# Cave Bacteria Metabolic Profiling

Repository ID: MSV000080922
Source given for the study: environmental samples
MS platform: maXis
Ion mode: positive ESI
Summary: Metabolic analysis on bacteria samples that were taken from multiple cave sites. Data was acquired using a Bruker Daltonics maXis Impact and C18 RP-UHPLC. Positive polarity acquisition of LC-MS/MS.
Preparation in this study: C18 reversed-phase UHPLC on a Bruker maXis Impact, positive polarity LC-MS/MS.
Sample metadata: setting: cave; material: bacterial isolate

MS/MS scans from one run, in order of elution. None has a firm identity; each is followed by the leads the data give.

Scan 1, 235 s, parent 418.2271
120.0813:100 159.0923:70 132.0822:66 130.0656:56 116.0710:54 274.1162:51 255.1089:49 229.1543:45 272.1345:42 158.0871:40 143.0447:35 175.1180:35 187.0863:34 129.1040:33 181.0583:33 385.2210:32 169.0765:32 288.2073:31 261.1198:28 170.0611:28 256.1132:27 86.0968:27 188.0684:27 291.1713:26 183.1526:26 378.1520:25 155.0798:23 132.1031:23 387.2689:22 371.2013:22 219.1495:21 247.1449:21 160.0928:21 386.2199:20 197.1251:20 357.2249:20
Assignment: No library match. No confident formula. Small ions: 129.1040 C6H13N2O+, 120.0813 C8H10N+, 116.0710 C5H10NO2+, 86.0968 C5H12N+. Possible markers: 120.0813 (phenylalanine immonium), 86.0968 (leucine or isoleucine immonium).

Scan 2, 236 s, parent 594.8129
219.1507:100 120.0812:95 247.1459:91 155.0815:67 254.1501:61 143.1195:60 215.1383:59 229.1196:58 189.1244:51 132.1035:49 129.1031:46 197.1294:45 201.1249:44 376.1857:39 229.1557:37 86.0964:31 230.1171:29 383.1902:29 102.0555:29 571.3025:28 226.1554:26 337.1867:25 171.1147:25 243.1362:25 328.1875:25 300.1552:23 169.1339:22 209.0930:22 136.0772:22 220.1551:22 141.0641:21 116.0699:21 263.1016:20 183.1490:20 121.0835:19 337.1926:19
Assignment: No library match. No confident formula. Small ions: 116.0699 C5H10NO2+, 102.0555 C4H8NO2+, 86.0964 C5H12N+. Possible markers: 86.0964 (leucine or isoleucine immonium).

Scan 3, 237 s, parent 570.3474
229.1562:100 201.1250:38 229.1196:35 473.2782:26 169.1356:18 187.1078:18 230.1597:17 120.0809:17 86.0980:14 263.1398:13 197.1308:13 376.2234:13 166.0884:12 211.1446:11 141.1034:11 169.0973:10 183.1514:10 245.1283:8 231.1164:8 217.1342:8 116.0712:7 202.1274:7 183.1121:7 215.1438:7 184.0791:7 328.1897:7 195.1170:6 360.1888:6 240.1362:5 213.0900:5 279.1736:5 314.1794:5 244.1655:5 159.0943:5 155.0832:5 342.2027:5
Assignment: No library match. No confident formula. Small ions: 169.1356 C9H17N2O+, 116.0712 C5H10NO2+, 86.0980 C5H12N+.

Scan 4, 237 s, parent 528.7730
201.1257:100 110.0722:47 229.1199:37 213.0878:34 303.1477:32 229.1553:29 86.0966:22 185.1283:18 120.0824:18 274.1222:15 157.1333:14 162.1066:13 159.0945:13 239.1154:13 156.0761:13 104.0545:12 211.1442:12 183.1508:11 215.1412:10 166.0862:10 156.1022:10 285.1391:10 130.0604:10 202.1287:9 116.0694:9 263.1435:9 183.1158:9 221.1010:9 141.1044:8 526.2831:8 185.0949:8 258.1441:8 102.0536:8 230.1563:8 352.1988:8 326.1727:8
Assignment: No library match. No confident formula. Small ions: 116.0694 C5H10NO2+, 102.0536 C4H8NO2+, 86.0966 C5H12N+. Possible markers: 86.0966 (leucine or isoleucine immonium).

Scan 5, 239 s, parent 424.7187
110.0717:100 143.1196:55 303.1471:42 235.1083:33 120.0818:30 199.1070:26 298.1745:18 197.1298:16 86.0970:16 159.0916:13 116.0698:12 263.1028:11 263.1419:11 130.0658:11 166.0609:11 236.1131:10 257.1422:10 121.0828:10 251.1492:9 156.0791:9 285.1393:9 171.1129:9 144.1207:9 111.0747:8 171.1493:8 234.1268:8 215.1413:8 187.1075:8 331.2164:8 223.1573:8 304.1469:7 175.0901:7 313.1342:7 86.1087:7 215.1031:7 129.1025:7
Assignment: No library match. No confident formula. Small ions: 143.1196 C7H15N2O+, 116.0698 C5H10NO2+, 86.0970 C5H12N+. Possible markers: 86.0970 (leucine or isoleucine immonium).

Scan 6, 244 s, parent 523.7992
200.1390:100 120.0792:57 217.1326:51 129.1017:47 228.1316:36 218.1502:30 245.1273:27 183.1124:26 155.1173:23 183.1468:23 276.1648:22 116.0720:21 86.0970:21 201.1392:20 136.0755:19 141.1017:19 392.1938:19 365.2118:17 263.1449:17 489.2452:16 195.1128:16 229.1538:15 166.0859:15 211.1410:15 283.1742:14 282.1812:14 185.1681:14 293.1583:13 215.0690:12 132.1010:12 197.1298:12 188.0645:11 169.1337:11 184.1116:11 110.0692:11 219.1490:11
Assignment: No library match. No confident formula. Small ions: 116.0720 C5H10NO2+, 86.0970 C5H12N+. Possible markers: 86.0970 (leucine or isoleucine immonium).

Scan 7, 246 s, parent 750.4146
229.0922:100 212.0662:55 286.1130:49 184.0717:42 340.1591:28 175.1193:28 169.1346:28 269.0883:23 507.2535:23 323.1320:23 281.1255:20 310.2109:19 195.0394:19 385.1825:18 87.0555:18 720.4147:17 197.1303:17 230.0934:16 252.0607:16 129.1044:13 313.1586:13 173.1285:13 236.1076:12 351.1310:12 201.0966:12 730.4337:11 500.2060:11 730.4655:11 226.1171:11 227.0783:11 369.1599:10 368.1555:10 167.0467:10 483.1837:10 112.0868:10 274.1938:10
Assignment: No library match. No confident formula. Small ions: 87.0555 C3H7N2O+.

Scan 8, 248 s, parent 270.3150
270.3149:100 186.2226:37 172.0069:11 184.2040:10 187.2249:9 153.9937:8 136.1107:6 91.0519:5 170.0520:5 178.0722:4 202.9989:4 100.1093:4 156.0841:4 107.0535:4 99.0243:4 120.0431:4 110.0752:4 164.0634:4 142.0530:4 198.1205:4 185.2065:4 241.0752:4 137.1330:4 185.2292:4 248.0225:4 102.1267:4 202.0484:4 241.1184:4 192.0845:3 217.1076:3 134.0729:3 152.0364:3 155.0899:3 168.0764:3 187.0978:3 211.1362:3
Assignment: Ion formula probably C18H40N+.

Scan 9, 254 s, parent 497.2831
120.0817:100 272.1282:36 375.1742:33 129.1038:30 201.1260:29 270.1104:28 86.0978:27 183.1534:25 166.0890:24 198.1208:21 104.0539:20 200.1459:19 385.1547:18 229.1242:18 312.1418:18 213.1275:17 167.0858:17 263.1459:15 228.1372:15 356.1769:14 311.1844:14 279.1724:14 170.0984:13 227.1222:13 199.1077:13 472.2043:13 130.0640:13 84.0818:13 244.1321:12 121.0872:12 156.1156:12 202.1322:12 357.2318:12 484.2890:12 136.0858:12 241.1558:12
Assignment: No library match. No confident formula. Small ions: 86.0978 C5H12N+, 84.0818 C5H10N+. Possible markers: 86.0978 (leucine or isoleucine immonium).

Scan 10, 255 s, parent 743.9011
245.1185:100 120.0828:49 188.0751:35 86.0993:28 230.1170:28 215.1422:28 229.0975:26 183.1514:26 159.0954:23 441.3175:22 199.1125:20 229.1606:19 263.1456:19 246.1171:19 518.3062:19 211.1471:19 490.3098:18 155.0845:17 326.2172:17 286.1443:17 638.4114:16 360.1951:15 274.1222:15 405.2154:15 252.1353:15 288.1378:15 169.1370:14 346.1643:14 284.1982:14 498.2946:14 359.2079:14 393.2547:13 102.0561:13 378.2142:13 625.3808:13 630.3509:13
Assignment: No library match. No confident formula. Small ions: 102.0561 C4H8NO2+.

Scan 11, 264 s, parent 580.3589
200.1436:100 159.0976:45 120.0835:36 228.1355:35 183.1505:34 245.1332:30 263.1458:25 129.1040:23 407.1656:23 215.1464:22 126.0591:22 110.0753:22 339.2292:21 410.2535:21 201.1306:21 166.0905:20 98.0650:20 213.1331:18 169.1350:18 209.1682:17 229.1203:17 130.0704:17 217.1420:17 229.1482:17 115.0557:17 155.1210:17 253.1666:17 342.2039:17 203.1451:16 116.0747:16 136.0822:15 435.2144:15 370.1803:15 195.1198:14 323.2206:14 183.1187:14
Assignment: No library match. No confident formula. Small ions: 129.1040 C6H13N2O+.

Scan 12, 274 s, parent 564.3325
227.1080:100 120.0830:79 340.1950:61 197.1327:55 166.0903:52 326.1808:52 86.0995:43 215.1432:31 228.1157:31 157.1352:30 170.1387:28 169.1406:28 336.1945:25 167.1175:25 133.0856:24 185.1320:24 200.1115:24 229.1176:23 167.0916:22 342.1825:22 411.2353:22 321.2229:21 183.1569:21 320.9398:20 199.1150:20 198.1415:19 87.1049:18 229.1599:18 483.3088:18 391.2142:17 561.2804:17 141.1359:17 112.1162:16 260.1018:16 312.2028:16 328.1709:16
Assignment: Ion formula probably C34H46NO6+. This spectrum alone may not be enough to confirm it. Some main peaks are unassigned, so the spectrum may be mixed.

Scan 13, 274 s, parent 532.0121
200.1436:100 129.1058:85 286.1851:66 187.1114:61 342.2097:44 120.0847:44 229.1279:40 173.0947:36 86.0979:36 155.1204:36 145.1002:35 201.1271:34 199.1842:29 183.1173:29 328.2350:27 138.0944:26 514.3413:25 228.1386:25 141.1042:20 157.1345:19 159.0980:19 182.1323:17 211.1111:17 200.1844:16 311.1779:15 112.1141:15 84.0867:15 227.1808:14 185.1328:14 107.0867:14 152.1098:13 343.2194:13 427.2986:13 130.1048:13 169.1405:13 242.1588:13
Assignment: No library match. No confident formula. Small ions: 141.1042 C7H13N2O+, 107.0867 C8H11+, 86.0979 C5H12N+. Possible markers: 86.0979 (leucine or isoleucine immonium).

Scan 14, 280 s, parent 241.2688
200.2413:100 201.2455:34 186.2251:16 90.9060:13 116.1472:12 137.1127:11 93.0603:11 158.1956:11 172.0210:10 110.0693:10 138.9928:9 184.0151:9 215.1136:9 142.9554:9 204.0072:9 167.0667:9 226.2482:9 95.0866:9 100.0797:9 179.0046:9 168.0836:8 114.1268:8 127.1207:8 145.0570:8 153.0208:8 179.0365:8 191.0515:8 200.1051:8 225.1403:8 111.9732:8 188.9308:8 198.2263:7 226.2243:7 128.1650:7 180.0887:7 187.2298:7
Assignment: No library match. No confident formula.

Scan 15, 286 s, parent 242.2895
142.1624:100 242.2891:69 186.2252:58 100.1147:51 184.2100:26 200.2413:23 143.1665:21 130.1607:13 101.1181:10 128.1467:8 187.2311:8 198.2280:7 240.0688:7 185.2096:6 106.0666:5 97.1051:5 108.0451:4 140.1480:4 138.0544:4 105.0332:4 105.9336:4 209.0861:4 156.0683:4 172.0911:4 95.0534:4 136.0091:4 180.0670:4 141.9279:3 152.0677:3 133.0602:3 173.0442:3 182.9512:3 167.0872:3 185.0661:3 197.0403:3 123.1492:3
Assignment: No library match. No confident formula. Losses from the precursor: C3H6 to 200.2413, C4H8 to 186.2252.
